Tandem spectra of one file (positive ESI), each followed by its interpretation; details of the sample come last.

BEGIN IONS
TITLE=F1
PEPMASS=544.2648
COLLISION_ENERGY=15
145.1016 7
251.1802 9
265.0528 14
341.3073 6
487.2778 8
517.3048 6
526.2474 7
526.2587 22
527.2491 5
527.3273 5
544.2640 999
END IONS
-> Precursor loses H2O to 526.2587. By mass alone: 145.1016 C11H13+. No confident formula. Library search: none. Observed at 11.4 min.

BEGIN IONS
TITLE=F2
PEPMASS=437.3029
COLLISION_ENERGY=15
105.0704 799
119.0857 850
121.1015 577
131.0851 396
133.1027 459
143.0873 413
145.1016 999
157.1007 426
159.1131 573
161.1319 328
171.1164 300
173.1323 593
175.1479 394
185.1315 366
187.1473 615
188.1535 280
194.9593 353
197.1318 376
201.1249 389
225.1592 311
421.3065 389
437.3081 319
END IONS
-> Ion formula probably C29H41O3+. Observed at 11.5 min.

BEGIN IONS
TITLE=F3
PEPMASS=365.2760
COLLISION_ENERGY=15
126.0526 107 C4H9NNaO2+
129.9479 36
152.0013 31
157.9732 46
226.0875 51
240.2321 999 C15H30NO+
241.2344 147
262.2141 320 C15H29NNaO+
263.2161 50
277.7043 32
307.2709 986 C17H36N2NaO+ (C2H2O2 lost)
308.2738 198
319.8625 46
365.2758 215 C19H38N2NaO3+ (precursor)
END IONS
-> [M+Na]+ of C19H38N2O3: Lauramidopropyl betaine, CCCCCCCCCCCC(=O)NCCC[N+](C)(C)CC(=O)[O-], or an isomer much like it. A better scan would help confirm this. Observed at 11.5 min.
Candidates for C19H38N2O3 [M+Na]+, with the chance of each: 0.93 Lauramidopropyl betaine, CCCCCCCCCCCC(=O)NCCC[N+](C)(C)CC(=O)[O-]; 0.07 none of these

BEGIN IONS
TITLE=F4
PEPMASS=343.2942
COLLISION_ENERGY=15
128.0640 66
141.0702 30
183.1749 49 C12H23O+
240.2315 999 C15H30NO+
241.2336 81
END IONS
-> Composition C19H39N2O3+; not identified further. Likely class: Carboxylic acids and derivatives. A better scan would help confirm this. Observed at 11.6 min.

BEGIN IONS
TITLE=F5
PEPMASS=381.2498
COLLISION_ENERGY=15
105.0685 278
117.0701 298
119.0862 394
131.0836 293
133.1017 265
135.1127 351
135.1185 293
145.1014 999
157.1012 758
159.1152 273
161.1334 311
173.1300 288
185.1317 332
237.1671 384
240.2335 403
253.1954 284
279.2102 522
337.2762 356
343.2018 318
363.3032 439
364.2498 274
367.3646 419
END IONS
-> Ion formula probably C19H38KN2O3+. This ion alone may not settle the call. Observed at 11.6 min.

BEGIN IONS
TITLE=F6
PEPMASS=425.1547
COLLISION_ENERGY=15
105.0697 354 C8H9+
107.0845 413
119.0858 999 C9H11+
121.1012 390 C9H13+
131.0844 575
133.0635 481 C7H10NaO+
133.1031 785
145.1023 618 C11H13+
157.1016 268 C12H13+
159.1224 256
164.1069 286
169.0985 304
173.1310 414
185.1302 407
215.1822 253
221.1251 262
225.1602 276
237.0161 351
253.1966 260 C19H25+
254.2020 337
355.2632 336
425.1564 815 C22H26NaO7+ (precursor)
END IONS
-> Ion formula probably C22H26NaO7+. A better scan would help confirm this. Observed at 11.6 min.

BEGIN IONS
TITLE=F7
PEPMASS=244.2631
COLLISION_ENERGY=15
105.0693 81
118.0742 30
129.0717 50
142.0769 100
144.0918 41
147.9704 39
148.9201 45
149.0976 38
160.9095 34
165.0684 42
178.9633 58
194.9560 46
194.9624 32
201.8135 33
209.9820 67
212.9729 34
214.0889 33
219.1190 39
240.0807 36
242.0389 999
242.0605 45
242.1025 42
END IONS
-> Ion formula probably C15H34NO+. A better scan would help confirm this. Some main peaks are unassigned, so the spectrum may be mixed. Observed at 11.6 min.

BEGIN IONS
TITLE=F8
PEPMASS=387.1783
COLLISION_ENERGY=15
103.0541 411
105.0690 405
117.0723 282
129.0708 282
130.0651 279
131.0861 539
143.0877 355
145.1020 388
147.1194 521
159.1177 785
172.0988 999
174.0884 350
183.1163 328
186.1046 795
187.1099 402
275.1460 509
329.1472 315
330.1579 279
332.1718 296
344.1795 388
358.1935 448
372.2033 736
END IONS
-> Ion formula probably C22H27O6+. Some main peaks are unassigned, so the spectrum may be mixed. Observed at 11.7 min.

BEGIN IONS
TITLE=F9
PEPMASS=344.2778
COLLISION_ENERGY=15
105.0711 66
107.0866 86 C8H11+
109.1007 141 C8H13+
123.0809 151 C8H11O+
127.0550 58 C10H7+
128.0595 57
131.0853 119 C10H11+
133.1012 64 C10H13+
136.0645 144
147.0802 59 C10H11O+
149.0944 65
167.0866 75
171.1155 61
172.1191 54
179.1432 999 C12H19O+
180.1452 228
189.0920 61
192.0898 66
192.8743 53
201.0692 53
240.2340 169
303.1576 61
END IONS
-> Ion formula probably C19H38NO4+. Observed at 11.7 min.

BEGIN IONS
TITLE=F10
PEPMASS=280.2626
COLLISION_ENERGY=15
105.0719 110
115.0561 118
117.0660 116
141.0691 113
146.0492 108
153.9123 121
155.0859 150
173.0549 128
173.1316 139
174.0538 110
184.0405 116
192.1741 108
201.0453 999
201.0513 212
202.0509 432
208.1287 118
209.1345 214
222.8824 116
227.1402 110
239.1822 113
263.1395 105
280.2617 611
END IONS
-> No confident formula. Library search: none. Observed at 11.8 min.

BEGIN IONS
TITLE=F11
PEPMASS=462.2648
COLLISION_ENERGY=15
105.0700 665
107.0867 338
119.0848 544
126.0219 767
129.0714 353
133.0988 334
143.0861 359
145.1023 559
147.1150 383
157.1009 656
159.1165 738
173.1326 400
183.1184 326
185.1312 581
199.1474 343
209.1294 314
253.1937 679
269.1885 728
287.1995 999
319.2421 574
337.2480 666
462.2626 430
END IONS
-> By mass alone: 173.1326 C13H17+, 159.1165 C12H15+, 157.1009 C12H13+, 143.0861 C11H11+, 105.0700 C8H9+. No confident formula. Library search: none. Observed at 11.8 min.

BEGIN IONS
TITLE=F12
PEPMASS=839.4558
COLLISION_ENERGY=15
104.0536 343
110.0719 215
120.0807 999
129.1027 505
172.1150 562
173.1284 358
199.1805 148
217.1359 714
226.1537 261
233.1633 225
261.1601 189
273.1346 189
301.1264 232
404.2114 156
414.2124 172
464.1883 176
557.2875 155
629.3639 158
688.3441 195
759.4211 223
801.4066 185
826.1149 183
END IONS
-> By mass alone: 129.1027 C6H13N2O+, 120.0807 C8H10N+. Often a marker: 120.0807 (phenylalanine immonium); isomers are possible. No confident formula. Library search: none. The spectrum may be mixed. Observed at 11.8 min.

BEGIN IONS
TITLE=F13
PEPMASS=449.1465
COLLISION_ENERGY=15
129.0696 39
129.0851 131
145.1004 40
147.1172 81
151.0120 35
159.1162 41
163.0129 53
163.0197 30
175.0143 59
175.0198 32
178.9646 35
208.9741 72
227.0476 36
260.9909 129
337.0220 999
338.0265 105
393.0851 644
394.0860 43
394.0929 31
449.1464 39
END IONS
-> Ion formula probably C19H31O8P2+. A better scan would help confirm this. Observed at 11.8 min.

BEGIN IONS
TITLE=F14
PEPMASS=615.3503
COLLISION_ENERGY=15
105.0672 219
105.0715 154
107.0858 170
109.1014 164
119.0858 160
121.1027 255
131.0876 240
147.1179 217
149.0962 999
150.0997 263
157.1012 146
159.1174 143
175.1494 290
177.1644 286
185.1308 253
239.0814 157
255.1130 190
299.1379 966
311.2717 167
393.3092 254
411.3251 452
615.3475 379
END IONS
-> By mass alone: 159.1174 C12H15+, 157.1012 C12H13+, 119.0858 C9H11+, 109.1014 C8H13+, 107.0858 C8H11+. No confident formula. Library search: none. Observed at 11.9 min.

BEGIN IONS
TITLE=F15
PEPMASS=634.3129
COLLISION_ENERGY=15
116.0177 863
117.0678 172
117.0718 215
119.0862 203 C9H11+
129.0686 303
130.0489 152
130.0738 143
131.0851 474 C10H11+
141.0690 141
142.0776 202 C11H10+•
143.0863 360 C11H11+
144.0115 675 C5H6NO2S+
145.1016 296 C11H13+
162.0220 999 C5H8NO3S+
164.0182 166
169.1026 238
179.0505 150 C8H9N3S+•
233.0577 377
402.2425 172
505.2720 370
559.2860 224 C30H43N2O6S+ (C2H5NO2 lost)
634.3175 179 C32H48N3O8S+ (precursor)
END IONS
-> Ion formula probably C32H48N3O8S+. Observed at 11.9 min.

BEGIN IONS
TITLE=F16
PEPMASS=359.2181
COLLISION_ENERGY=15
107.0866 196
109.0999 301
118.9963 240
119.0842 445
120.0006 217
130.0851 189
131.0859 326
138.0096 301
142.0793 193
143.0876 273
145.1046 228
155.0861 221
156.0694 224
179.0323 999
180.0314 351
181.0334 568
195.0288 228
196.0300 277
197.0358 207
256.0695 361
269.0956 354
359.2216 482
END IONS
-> Ion formula probably C20H32NaO4+. Some main peaks are unassigned, so the spectrum may be mixed. Observed at 11.9 min.

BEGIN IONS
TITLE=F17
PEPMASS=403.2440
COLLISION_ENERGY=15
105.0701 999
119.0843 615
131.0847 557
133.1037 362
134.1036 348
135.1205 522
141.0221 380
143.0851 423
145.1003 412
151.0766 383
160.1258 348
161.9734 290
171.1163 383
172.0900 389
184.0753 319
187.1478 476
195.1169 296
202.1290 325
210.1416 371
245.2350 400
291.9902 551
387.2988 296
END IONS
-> By mass alone: 171.1163 C13H15+, 143.0851 C11H11+, 105.0701 C8H9+. No confident formula. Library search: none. Observed at 12.0 min.

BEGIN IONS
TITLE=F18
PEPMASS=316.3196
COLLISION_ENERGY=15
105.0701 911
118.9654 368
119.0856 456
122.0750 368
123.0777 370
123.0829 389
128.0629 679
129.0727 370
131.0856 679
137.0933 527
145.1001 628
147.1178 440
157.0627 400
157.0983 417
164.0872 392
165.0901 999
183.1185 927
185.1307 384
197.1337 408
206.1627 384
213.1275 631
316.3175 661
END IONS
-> By mass alone: 105.0701 C8H9+. No confident formula. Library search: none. Observed at 12.0 min.

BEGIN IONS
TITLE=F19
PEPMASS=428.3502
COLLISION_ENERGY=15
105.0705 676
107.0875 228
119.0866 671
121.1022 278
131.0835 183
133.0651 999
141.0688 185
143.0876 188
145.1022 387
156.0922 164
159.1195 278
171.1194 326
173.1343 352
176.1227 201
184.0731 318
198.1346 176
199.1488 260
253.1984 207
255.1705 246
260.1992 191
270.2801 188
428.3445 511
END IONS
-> By mass alone: 145.1022 C11H13+, 105.0705 C8H9+. No confident formula. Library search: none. Observed at 12.0 min.

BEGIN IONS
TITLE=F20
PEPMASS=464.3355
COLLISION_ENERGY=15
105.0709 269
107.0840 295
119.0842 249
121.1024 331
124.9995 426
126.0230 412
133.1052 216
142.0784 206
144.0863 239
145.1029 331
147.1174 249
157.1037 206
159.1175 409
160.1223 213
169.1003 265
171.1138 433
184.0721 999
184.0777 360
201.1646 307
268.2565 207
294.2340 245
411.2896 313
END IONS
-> By mass alone: 159.1175 C12H15+, 147.1174 C11H15+. No confident formula. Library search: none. Observed at 12.1 min.

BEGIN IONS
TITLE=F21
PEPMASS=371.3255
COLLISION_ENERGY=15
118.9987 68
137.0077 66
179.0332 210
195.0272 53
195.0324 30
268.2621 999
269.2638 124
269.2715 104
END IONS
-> Ion formula probably C21H43N2O3+. A better scan would help confirm this. Observed at 12.1 min.

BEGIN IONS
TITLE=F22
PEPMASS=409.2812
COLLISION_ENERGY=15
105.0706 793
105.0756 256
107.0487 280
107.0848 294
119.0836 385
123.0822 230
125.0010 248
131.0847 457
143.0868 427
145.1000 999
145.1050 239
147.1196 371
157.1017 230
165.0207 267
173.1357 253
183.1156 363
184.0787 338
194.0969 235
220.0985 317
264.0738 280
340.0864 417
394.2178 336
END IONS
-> Ion formula probably C21H42KN2O3+. This ion alone may not settle the call. Observed at 12.1 min.

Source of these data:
Mass spectrometer: Waters SYNAPT G2-S
